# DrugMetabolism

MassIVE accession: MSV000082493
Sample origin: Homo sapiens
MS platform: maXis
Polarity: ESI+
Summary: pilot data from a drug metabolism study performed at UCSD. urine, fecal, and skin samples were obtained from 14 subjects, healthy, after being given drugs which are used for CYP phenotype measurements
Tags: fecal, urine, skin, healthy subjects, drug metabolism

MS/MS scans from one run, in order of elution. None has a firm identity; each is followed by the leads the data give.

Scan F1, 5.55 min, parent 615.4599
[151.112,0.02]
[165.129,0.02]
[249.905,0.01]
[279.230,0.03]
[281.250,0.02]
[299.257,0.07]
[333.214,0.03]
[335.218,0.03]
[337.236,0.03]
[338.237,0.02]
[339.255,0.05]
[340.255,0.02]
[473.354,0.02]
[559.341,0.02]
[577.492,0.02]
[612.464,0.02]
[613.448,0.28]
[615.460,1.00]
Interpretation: Ion formula probably C36H64NaO6+.

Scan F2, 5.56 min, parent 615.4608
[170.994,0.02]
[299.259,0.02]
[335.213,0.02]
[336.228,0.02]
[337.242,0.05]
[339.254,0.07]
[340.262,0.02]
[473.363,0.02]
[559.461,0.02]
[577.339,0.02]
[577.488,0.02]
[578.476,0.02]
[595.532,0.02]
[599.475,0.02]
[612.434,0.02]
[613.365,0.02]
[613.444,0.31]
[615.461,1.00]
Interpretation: Ion formula probably C36H64NaO6+.

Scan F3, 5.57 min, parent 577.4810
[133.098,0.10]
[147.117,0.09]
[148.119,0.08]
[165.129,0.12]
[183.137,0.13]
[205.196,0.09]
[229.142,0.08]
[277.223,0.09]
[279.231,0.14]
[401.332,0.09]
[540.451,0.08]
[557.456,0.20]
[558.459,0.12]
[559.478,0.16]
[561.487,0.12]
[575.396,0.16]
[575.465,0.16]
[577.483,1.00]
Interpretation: Ion formula probably C36H65O5+. This scan alone may not settle the call.

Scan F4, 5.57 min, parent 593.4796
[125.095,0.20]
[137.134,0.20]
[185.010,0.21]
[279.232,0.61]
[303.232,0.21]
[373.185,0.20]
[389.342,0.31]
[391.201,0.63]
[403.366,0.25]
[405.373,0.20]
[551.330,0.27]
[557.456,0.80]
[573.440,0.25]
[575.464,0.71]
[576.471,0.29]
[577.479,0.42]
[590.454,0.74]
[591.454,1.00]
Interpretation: Ion formula probably C36H65O6+.

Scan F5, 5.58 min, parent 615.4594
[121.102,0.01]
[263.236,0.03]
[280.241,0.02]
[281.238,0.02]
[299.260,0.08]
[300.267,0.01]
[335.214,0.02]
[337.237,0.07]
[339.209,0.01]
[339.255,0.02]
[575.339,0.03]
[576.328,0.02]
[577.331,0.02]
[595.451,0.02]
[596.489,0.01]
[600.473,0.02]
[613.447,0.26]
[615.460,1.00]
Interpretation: Ion formula probably C36H64NaO6+.

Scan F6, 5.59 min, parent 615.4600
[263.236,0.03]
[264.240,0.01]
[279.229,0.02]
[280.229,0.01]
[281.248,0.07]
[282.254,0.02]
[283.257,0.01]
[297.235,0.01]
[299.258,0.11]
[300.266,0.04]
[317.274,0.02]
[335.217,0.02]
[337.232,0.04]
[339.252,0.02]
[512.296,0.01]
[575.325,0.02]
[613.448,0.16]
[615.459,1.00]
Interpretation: Ion formula probably C38H63O6+. This scan alone may not settle the call.

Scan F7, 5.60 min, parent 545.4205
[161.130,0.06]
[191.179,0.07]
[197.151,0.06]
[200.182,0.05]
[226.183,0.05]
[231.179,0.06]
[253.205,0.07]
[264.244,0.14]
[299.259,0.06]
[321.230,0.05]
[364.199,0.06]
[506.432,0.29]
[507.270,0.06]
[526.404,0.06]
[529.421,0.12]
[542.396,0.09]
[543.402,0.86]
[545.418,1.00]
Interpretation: Ion formula probably C32H58NaO5+. This ion alone may not settle the call.

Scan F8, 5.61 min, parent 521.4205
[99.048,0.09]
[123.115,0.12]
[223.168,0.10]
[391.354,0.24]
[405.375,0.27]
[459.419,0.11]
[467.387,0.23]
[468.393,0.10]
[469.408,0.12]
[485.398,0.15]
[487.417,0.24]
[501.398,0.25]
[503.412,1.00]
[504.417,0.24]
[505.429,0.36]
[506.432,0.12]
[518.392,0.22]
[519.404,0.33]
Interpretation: Ion formula probably C32H57O5+.

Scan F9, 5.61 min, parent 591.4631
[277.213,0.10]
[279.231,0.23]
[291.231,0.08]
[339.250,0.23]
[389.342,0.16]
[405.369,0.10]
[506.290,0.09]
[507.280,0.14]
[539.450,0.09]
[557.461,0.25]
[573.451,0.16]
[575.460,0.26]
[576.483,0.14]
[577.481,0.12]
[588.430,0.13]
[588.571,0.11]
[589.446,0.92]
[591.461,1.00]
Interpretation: Ion formula probably C36H63O6+.

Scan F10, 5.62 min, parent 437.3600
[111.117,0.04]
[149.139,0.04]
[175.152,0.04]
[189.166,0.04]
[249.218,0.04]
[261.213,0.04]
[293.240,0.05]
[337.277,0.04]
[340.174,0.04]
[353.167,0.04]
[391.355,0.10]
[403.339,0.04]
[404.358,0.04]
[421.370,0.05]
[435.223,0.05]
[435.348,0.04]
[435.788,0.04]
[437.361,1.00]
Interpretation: Ion formula probably C27H49O4+. This scan alone may not settle the call.

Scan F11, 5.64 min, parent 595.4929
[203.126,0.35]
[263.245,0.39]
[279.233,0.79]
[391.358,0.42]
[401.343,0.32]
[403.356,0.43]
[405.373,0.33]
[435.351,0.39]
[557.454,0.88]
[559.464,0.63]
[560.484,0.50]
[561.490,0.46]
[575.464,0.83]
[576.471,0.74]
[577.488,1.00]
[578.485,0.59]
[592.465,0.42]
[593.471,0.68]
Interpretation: Ion formula C36H67O6+; adduct and structure open. This scan alone may not settle the call.

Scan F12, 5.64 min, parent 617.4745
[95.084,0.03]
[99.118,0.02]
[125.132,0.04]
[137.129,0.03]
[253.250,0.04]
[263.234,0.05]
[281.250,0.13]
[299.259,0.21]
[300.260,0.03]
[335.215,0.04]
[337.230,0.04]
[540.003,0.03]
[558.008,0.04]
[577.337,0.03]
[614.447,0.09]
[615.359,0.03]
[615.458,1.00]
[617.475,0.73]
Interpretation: Ion formula probably C36H66NaO6+. This scan alone may not settle the call.

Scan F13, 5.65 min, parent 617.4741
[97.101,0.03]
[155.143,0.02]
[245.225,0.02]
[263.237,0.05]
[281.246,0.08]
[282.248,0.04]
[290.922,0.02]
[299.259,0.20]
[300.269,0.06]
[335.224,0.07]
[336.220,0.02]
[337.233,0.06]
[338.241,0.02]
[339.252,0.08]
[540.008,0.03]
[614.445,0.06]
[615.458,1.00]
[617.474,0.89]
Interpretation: Ion formula probably C36H66NaO6+. This scan alone may not settle the call.

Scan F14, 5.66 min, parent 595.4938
[185.119,0.20]
[203.127,0.20] C10H19O4+
[279.232,0.32] C18H31O2+
[391.359,0.36] C26H47O2+
[405.374,0.23] C27H49O2+
[421.369,0.14] C27H49O3+
[435.347,0.34] C27H47O4+
[557.458,0.24]
[559.475,0.64] C36H63O4+
[560.474,0.19]
[561.487,0.34]
[575.465,0.50]
[576.475,0.14] C36H64O5+•
[577.482,1.00] C36H65O5+
[578.489,0.38] C36H66O5+•
[592.465,0.72]
[593.470,0.31]
[595.495,0.14] C36H67O6+ (precursor)
Interpretation: Ion formula probably C36H67O6+.

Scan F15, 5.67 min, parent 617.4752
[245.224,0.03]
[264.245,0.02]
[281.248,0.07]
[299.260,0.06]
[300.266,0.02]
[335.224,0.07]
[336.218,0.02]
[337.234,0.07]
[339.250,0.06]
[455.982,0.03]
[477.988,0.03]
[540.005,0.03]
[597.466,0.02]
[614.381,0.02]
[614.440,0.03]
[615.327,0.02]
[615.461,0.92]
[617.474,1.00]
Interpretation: Ion formula probably C36H66NaO6+.

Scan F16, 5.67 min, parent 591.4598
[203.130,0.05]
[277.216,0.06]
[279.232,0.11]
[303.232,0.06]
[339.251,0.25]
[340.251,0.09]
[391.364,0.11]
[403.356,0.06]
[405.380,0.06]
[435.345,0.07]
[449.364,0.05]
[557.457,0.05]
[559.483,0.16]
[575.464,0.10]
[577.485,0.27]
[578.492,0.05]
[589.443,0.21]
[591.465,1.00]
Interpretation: Ion formula probably C36H63O6+. This scan alone may not settle the call.

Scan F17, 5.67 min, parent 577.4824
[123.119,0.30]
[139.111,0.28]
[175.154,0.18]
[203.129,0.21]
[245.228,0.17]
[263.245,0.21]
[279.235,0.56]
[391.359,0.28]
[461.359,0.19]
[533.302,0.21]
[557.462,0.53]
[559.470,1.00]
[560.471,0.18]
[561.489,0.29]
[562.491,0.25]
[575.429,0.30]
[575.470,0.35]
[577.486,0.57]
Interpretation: Ion formula probably C36H65O5+. This scan alone may not settle the call.

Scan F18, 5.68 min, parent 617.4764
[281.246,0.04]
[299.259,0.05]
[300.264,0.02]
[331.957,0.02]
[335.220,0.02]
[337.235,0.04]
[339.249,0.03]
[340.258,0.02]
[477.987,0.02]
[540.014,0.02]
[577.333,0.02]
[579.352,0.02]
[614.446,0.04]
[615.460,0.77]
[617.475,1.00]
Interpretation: C36H66NaO6+; most likely C36H66O6 as [M+Na]+. No structure assigned.

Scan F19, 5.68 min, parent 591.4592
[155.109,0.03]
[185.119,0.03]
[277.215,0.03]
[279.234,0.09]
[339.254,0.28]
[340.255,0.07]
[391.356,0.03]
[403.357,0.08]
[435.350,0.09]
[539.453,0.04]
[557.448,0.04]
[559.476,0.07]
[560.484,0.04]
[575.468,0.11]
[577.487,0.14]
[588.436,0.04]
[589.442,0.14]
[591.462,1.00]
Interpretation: Ion formula probably C36H63O6+. This scan alone may not settle the call.

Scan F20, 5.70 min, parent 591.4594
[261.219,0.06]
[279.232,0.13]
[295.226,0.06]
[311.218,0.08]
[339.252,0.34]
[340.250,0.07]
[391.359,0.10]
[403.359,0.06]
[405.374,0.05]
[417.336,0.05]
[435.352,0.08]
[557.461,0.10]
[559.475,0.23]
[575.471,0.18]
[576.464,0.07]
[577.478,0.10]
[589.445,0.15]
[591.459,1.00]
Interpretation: Ion formula probably C36H63O6+. This scan alone may not settle the call.

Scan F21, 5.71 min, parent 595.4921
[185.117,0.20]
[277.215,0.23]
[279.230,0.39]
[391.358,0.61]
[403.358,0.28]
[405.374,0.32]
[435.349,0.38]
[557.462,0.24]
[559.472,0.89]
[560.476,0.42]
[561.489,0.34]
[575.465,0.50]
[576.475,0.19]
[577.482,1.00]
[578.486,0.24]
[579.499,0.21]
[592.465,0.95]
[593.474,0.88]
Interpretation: Ion formula probably C36H67O6+.

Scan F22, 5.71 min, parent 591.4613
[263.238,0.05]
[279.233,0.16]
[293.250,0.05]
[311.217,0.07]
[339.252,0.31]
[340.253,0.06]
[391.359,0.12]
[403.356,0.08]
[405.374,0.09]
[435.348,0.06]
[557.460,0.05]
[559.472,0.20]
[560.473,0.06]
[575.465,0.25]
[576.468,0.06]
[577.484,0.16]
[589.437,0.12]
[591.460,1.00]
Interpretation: Ion formula probably C36H63O6+. This scan alone may not settle the call.

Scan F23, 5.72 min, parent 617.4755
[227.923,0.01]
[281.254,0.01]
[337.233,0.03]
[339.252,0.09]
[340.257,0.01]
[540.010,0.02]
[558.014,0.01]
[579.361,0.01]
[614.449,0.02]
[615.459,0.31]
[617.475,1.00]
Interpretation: C36H66NaO6+; most likely C36H66O6 as [M+Na]+. No structure assigned.

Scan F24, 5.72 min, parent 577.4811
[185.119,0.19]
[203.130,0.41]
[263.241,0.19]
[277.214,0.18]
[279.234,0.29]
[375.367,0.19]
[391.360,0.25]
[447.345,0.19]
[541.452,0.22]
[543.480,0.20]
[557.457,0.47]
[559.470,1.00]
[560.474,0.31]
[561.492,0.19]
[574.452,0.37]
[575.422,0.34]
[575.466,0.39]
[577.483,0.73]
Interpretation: Ion formula probably C36H65O5+. This scan alone may not settle the call.

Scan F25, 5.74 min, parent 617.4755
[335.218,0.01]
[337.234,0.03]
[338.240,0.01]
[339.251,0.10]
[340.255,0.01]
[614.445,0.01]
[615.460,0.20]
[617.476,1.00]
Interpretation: C36H66NaO6+; most likely C36H66O6 as [M+Na]+. No structure assigned.
